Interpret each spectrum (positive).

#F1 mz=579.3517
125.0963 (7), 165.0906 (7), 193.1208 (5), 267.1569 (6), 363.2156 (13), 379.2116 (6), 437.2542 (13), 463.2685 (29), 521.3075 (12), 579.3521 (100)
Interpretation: Small ions: 125.0963 C8H13O+. Tentative formulas, best first: C30H52NaO9+ 0.39. Retention 4.0 min.

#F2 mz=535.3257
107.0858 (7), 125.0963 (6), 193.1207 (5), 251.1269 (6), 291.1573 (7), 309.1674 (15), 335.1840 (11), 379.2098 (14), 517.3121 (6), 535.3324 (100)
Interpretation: Small ions: 125.0963 C8H13O+, 107.0858 C8H11+. Tentative formulas, best first: C29H44N4NaO4+ 0.09. Retention 4.0 min.

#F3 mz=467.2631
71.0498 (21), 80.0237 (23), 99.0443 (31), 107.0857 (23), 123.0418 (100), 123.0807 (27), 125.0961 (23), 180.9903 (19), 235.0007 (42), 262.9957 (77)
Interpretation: Tentative composition C23H40NaO8+. Another ion of the same compound would help confirm this. Confidence 0.53. Retention 4.0 min.
Peak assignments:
71.0498: C4H7O+
99.0443: C5H7O2+
107.0857: C8H11+
123.0418: C5H8NaO2+
123.0807: C8H11O+
125.0961: C8H13O+

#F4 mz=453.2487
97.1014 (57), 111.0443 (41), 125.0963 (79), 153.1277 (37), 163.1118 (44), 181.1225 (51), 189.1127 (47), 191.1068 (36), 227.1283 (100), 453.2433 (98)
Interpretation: The ion at 227.1283 would be the monomer if this is a proton-bound dimer. Tentative formulas, best first: C24H37O8+ 0.88. Assuming C24H37O8+: main product ions: 227.1283 C12H19O4+, 191.1068 C12H15O2+, 189.1127 C9H17O4+, 181.1225 C11H17O2+, 163.1118 C11H15O+, 153.1277 C10H17O+, 125.0963 C8H13O+, 111.0443 C6H7O2+, 97.1014 C7H13+. Retention 4.1 min.

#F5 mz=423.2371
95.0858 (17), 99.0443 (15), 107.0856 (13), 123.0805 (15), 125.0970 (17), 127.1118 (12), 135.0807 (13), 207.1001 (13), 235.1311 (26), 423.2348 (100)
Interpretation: Likely formula C21H36O7 ([M+Na]+, ion C21H36NaO7+). Confidence 0.88. Retention 4.1 min.
Peak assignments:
95.0858: C7H11+
99.0443: C5H7O2+
107.0856: C8H11+
123.0805: C8H11O+
125.0970: C8H13O+
127.1118: C8H15O+
135.0807: C9H11O+
207.1001: C10H16NaO3+
235.1311: C12H20NaO3+ (loss of C9H16O4)
423.2348: precursor

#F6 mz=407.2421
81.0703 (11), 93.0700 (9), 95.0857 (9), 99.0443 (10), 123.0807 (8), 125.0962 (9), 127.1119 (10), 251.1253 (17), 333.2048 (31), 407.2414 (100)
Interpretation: Small ions: 127.1119 C8H15O+, 125.0962 C8H13O+, 123.0807 C8H11O+, 99.0443 C5H7O2+, 95.0857 C7H11+, 93.0700 C7H9+, 81.0703 C6H9+. Retention 4.1 min.

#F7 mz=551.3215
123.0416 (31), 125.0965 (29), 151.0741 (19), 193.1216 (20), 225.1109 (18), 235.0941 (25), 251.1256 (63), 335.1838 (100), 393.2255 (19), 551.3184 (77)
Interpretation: Tentative composition C28H48NaO9+. Confidence 0.69. Retention 4.2 min.
Peak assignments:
123.0416: C5H8NaO2+
125.0965: C8H13O+
151.0741: C7H12NaO2+
193.1216: C12H17O2+
225.1109: C10H18NaO4+
235.0941: C11H16NaO4+
251.1256: C12H20NaO4+
335.1838: C17H28NaO5+
393.2255: C20H34NaO6+ (loss of C8H14O3)
551.3184: precursor

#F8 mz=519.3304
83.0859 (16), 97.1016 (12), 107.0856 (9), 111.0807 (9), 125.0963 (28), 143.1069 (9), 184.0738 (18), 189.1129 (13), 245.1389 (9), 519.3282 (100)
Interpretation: Tentative formulas, best first: C30H47O7+ 0.70; C28H48NaO7+ 0.11. The first would be C30H46O7 as [M+H]+. Assuming C30H47O7+: main product ions: 245.1389 C12H21O5+, 189.1129 C9H17O4+, 143.1069 C8H15O2+, 125.0963 C8H13O+, 111.0807 C7H11O+, 107.0856 C8H11+, 97.1016 C7H13+, 83.0859 C6H11+. Retention 4.2 min.

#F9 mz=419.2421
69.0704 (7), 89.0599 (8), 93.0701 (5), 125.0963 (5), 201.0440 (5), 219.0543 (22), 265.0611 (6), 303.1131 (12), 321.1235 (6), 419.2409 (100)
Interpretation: Tentative composition C22H36NaO6+. A better scan would help confirm this. Confidence 0.69. Retention 4.4 min.
Peak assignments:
69.0704: C5H9+
93.0701: C7H9+
125.0963: C8H13O+
419.2409: precursor

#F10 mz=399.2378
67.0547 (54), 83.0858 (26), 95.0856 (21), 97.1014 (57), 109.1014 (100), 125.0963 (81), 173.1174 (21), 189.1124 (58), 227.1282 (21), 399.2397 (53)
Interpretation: Likely formula C21H34O7 ([M+H]+, ion C21H35O7+). Confidence 0.72. Retention 4.4 min.
Peak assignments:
67.0547: C5H7+
83.0858: C6H11+
95.0856: C7H11+
97.1014: C7H13+
109.1014: C8H13+
125.0963: C8H13O+
173.1174: C9H17O3+
189.1124: C9H17O4+
227.1282: C12H19O4+ (loss of C9H16O3)
399.2397: precursor

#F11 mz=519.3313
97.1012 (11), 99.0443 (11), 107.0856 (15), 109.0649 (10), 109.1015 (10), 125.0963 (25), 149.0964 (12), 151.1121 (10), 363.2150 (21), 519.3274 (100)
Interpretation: Small ions: 151.1121 C10H15O+, 149.0964 C10H13O+, 125.0963 C8H13O+, 109.1015 C8H13+, 109.0649 C7H9O+, 107.0856 C8H11+, 99.0443 C5H7O2+, 97.1012 C7H13+. Tentative formulas, best first: C29H44N4NaO3+ 0.09. Retention 4.5 min.

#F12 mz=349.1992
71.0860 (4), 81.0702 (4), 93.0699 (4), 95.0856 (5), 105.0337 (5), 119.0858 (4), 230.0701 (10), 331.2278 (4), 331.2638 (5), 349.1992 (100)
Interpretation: Tentative composition C18H30NaO5+. Another ion of the same compound would help confirm this. Confidence 0.68. Retention 5.0 min.
Peak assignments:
71.0860: C5H11+
81.0702: C6H9+
93.0699: C7H9+
95.0856: C7H11+
105.0337: C7H5O+
119.0858: C9H11+
349.1992: precursor

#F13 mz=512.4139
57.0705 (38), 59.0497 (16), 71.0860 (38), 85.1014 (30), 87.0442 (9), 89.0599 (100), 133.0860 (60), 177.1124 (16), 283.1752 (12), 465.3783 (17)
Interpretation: Tentatively Dodecylheptaglycol, CCCCCCCCCCCCOCCOCCOCCOCCOCCOCCOCCO or a related isomer (C26H54O8, [M+NH4]+). Confidence 0.52. Retention 5.9 min.
Chance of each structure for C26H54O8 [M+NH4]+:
Dodecylheptaglycol, CCCCCCCCCCCCOCCOCCOCCOCCOCCOCCOCCO: 0.52
none of these: 0.48
Peak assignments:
57.0705: C4H9+
59.0497: C3H7O+
71.0860: C5H11+
85.1014: C6H13+
87.0442: C4H7O2+
89.0599: C4H9O2+
133.0860: C6H13O3+
177.1124: C8H17O4+
283.1752: C12H27O7+
465.3783: C25H53O7+ (loss of CH5NO)

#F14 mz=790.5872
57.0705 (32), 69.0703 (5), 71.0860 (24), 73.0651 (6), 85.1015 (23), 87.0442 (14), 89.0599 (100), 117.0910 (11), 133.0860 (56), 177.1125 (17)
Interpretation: Likely formula C39H80O14 ([M+NH4]+, ion C39H84NO14+). Confidence 0.88. Retention 5.9 min.
Chance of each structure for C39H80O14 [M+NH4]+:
CCCCCCCCCCCCCOCCOCCOCCOCCOCCOCCOCCOCCOCCOCCOCCOCCOCCO: 0.26
CC(C)CCCCCCCCCCOCCOCCOCCOCCOCCOCCOCCOCCOCCOCCOCCOCCOCCO: 0.05
none of these: 0.69
Peak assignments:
57.0705: C4H9+
69.0703: C5H9+
71.0860: C5H11+
73.0651: C4H9O+
85.1015: C6H13+
87.0442: C4H7O2+
89.0599: C4H9O2+
117.0910: C6H13O2+
133.0860: C6H13O3+
177.1125: C8H17O4+

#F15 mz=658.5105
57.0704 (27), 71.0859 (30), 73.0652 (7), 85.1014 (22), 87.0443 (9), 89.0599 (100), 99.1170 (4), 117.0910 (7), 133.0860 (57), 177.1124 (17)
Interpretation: Tentatively C13-Alcohol-10-ethoxylate, CCCCCCCCCCCCCOCCOCCOCCOCCOCCOCCOCCOCCOCCOCCO or a related isomer (C33H68O11, [M+NH4]+). Class: Organooxygen compounds. Confidence 0.53. Retention 6.0 min.
Chance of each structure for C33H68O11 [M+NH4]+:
C13-Alcohol-10-ethoxylate, CCCCCCCCCCCCCOCCOCCOCCOCCOCCOCCOCCOCCOCCOCCO: 0.38
CC(C)CCCCCCCCCCOCCOCCOCCOCCOCCOCCOCCOCCOCCOCCO: 0.04
none of these: 0.58
Peak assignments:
57.0704: C4H9+
71.0859: C5H11+
73.0652: C4H9O+
85.1014: C6H13+
87.0443: C4H7O2+
89.0599: C4H9O2+
99.1170: C7H15+
117.0910: C6H13O2+
133.0860: C6H13O3+
177.1124: C8H17O4+

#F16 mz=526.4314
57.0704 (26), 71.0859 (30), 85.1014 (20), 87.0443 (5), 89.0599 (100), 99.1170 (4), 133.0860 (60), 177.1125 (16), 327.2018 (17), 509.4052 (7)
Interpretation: Tentatively CCCCCCCCCCCCCOCCOCCOCCOCCOCCOCCOCCO or a related isomer (C27H56O8, [M+NH4]+). Confidence 0.69. Retention 6.0 min.
Chance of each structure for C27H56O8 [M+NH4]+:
CCCCCCCCCCCCCOCCOCCOCCOCCOCCOCCOCCO: 0.69
CC(C)CCCCCCCCCCOCCOCCOCCOCCOCCOCCOCCO: 0.04
none of these: 0.27
Peak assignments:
57.0704: C4H9+
71.0859: C5H11+
85.1014: C6H13+
87.0443: C4H7O2+
99.1170: C7H15+
327.2018: C14H31O8+ (loss of C13H29N)
509.4052: C27H57O8+ (loss of NH3)

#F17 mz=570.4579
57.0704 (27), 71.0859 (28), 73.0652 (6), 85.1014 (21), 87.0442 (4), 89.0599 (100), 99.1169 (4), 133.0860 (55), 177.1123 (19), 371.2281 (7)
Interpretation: Tentatively CCCCCCCCCCCCCOCCOCCOCCOCCOCCOCCOCCOCCO or a related isomer (C29H60O9, [M+NH4]+). Confidence 0.52. Retention 6.0 min.
Chance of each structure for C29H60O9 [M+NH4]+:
CCCCCCCCCCCCCOCCOCCOCCOCCOCCOCCOCCOCCO: 0.41
CC(C)CCCCCCCCCCOCCOCCOCCOCCOCCOCCOCCOCCO: 0.10
none of these: 0.49
Peak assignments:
57.0704: C4H9+
71.0859: C5H11+
73.0652: C4H9O+
85.1014: C6H13+
87.0442: C4H7O2+
89.0599: C4H9O2+
99.1169: C7H15+
133.0860: C6H13O3+
177.1123: C8H17O4+
371.2281: C16H35O9+ (loss of C13H29N)

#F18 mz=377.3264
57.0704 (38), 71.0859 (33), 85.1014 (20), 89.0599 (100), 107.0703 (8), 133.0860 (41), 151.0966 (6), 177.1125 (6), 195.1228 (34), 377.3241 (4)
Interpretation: Tentatively 2-[2-[2-(2-tridecoxyethoxy)ethoxy]ethoxy]ethanol, CCCCCCCCCCCCCOCCOCCOCCOCCO or a related isomer (C21H44O5, [M+H]+). Confidence 0.58. Retention 6.1 min.
Chance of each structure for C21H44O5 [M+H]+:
2-[2-[2-(2-tridecoxyethoxy)ethoxy]ethoxy]ethanol, CCCCCCCCCCCCCOCCOCCOCCOCCO: 0.58
none of these: 0.42
Peak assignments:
57.0704: C4H9+
71.0859: C5H11+
85.1014: C6H13+
107.0703: C4H11O3+
151.0966: C6H15O4+
195.1228: C8H19O5+ (loss of C13H26)
377.3241: precursor

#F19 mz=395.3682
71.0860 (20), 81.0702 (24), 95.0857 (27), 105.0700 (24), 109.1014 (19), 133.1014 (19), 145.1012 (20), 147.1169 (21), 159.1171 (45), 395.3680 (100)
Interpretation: Likely formula C29H50O2 ([M+H-2H2O]+, ion C29H47+). Confidence 0.86. Retention 6.1 min.
Peak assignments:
71.0860: C5H11+
81.0702: C6H9+
95.0857: C7H11+
105.0700: C8H9+
109.1014: C8H13+
133.1014: C10H13+
145.1012: C11H13+
147.1169: C11H15+
159.1171: C12H15+
395.3680: precursor

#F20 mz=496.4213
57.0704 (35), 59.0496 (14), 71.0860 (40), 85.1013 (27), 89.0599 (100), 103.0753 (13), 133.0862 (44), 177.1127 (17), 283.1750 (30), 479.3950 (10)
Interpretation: Tentatively 3,6,9,12,15,18-Hexaoxadotriacontan-1-ol, CCCCCCCCCCCCCCOCCOCCOCCOCCOCCOCCO or a related isomer (C26H54O7, [M+NH4]+). Confidence 0.57. Retention 6.2 min.
Chance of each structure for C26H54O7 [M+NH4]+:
3,6,9,12,15,18-Hexaoxadotriacontan-1-ol, CCCCCCCCCCCCCCOCCOCCOCCOCCOCCOCCO: 0.57
none of these: 0.43
Peak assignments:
57.0704: C4H9+
59.0496: C3H7O+
71.0860: C5H11+
85.1013: C6H13+
103.0753: C5H11O2+
283.1750: C12H27O7+
479.3950: C26H55O7+ (loss of NH3)

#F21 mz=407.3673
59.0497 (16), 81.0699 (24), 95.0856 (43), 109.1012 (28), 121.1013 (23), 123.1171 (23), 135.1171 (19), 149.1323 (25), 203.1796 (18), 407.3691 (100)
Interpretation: Tentative composition C30H47+. Confidence 0.72. Retention 7.2 min.
Peak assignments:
81.0699: C6H9+
95.0856: C7H11+
109.1012: C8H13+
121.1013: C9H13+
123.1171: C9H15+
135.1171: C10H15+
149.1323: C11H17+
203.1796: C15H23+
407.3691: precursor

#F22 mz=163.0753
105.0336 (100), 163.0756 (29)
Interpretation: Likely formula C10H10O2 ([M+H]+, ion C10H11O2+). A better scan would help confirm this. Confidence 0.90. Retention 8.1 min.
Chance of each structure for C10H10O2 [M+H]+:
Benzoylacetone, CC(=O)CC(=O)c1ccccc1: 0.36
Allyl benzoate, C=CCOC(=O)c1ccccc1: 0.14
1-(7-methoxycyclohepta-1,3,4,6-tetraen-1-yl)ethanone, COC1=CC=C=CC=C1C(C)=O: 0.07
none of these: 0.43
Peak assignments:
105.0336: C7H5O+ (loss of C3H6O)
163.0756: precursor

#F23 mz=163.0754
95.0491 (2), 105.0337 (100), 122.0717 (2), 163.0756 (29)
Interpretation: Likely formula C10H10O2 ([M+H]+, ion C10H11O2+). Confidence 0.90. Retention 8.7 min.
Chance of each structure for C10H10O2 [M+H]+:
Benzoylacetone, CC(=O)CC(=O)c1ccccc1: 0.30
Allyl benzoate, C=CCOC(=O)c1ccccc1: 0.22
1-(7-methoxycyclohepta-1,3,4,6-tetraen-1-yl)ethanone, COC1=CC=C=CC=C1C(C)=O: 0.09
none of these: 0.39
Peak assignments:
105.0337: C7H5O+ (loss of C3H6O)
163.0756: precursor

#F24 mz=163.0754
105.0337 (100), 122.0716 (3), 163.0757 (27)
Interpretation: Likely formula C10H10O2 ([M+H]+, ion C10H11O2+). Confidence 0.89. Retention 9.2 min.
Chance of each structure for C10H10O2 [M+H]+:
Benzoylacetone, CC(=O)CC(=O)c1ccccc1: 0.30
Allyl benzoate, C=CCOC(=O)c1ccccc1: 0.22
1-(7-methoxycyclohepta-1,3,4,6-tetraen-1-yl)ethanone, COC1=CC=C=CC=C1C(C)=O: 0.10
none of these: 0.38
Peak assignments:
105.0337: C7H5O+ (loss of C3H6O)
163.0757: precursor

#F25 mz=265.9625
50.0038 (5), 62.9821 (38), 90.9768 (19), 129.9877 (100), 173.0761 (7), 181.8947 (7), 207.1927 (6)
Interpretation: Likely inorganic or metal-containing ion. Confidence 0.80. Retention 10.1 min.

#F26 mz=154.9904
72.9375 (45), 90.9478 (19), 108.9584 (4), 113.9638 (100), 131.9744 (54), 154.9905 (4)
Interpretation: Likely inorganic or metal-containing ion. Confidence 0.80. Retention 10.5 min.

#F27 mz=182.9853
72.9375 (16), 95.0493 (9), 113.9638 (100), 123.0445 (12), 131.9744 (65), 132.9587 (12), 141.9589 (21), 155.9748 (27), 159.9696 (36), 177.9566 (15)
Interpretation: Likely iron adduct ion: FeC5H7N2O2+. Confidence 0.91. Retention 10.5 min.

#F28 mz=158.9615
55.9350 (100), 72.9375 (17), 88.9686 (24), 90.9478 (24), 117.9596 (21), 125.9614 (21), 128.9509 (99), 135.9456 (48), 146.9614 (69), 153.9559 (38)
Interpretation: Likely inorganic or metal-containing ion. Confidence 0.80. Retention 10.6 min.

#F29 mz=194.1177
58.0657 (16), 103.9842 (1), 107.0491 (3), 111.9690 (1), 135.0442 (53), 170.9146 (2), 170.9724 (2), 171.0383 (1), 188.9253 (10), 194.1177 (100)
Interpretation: Tentatively (4-carboxyphenyl)methyl-trimethylazanium, C[N+](C)(C)Cc1ccc(C(=O)O)cc1 or a related isomer (C11H16NO2, [M]+). Confidence 0.52. Retention 10.6 min.
Chance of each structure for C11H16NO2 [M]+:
(4-carboxyphenyl)methyl-trimethylazanium, C[N+](C)(C)Cc1ccc(C(=O)O)cc1: 0.34
(3-carboxyphenyl)methyl-trimethylazanium, C[N+](C)(C)Cc1cccc(C(=O)O)c1: 0.06
none of these: 0.60
Peak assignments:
58.0657: C3H8N+ (loss of C8H8O2)
107.0491: C7H7O+ (loss of C4H9NO)
135.0442: C8H7O2+ (loss of C3H9N)
194.1177: precursor

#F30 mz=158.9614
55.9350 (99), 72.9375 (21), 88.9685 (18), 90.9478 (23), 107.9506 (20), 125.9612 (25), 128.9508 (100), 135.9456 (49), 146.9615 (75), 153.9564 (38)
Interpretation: Likely inorganic or metal-containing ion. Confidence 0.80. Retention 10.8 min.

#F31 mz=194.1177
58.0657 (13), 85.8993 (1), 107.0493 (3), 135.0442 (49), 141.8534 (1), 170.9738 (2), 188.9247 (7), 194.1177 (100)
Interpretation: Tentatively (4-carboxyphenyl)methyl-trimethylazanium, C[N+](C)(C)Cc1ccc(C(=O)O)cc1 or a related isomer (C11H16NO2, [M]+). Confidence 0.52. Retention 10.9 min.
Chance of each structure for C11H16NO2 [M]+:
(4-carboxyphenyl)methyl-trimethylazanium, C[N+](C)(C)Cc1ccc(C(=O)O)cc1: 0.35
(3-carboxyphenyl)methyl-trimethylazanium, C[N+](C)(C)Cc1cccc(C(=O)O)c1: 0.06
none of these: 0.59
Peak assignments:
58.0657: C3H8N+ (loss of C8H8O2)
107.0493: C7H7O+ (loss of C4H9NO)
135.0442: C8H7O2+ (loss of C3H9N)
194.1177: precursor

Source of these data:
Sample origin: Homo sapiens
MS platform: Q Exactive
Study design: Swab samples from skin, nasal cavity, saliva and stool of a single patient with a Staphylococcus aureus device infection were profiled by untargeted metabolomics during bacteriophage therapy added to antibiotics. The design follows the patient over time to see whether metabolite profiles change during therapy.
Treatment: bacteriophage therapy with antibiotics
Material: saliva swab
Method: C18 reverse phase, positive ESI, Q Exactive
Clinical group: Staphylococcus aureus device infection
Extract: methanol-water (4:1)
Time: day 3
Dataset: Bacteriophage
